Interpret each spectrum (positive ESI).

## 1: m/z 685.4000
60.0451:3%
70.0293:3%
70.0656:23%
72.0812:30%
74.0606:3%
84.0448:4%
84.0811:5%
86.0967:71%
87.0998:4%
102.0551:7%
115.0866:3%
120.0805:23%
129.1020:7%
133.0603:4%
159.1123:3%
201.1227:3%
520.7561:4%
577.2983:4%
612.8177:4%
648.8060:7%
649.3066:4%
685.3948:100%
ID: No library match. No confident formula. Low-mass fragments fit 120.0805 C8H10N+, 102.0551 C4H8NO2+, 86.0967 C5H12N+, 84.0811 C5H10N+, 84.0448 C4H6NO+, 72.0812 C4H10N+, 70.0656 C4H8N+. Elutes at 10.7 min.

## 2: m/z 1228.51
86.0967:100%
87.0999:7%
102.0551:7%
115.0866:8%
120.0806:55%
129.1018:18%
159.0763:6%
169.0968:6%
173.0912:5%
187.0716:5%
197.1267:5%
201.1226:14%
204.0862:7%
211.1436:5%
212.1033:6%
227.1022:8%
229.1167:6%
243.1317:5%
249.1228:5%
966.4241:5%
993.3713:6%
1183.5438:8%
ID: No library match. No confident formula. Low-mass fragments fit 159.0763 C6H11N2O3+, 120.0806 C8H10N+, 115.0866 C5H11N2O+, 102.0551 C4H8NO2+, 86.0967 C5H12N+. Elutes at 10.7 min.

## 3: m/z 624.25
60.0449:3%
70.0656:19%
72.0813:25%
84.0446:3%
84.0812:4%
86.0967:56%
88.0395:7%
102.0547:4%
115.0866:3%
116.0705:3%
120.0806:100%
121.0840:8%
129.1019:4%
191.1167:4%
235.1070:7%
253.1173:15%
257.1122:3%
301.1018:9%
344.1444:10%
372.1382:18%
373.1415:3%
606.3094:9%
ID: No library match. No confident formula. Low-mass fragments fit 120.0806 C8H10N+, 88.0395 C3H6NO2+, 86.0967 C5H12N+, 72.0813 C4H10N+, 70.0656 C4H8N+. Elutes at 10.8 min.

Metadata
Organism: Nostoc punctiforme
Acquired on: Q Exactive
Preparation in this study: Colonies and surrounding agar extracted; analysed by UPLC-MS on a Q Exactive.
Sample: extract: agar surrounding colonies; genotype: pks2 knockout; strain: ATCC 29133 (PCC 73102)
Dataset: Nostoc punctiforme ATCC 29133
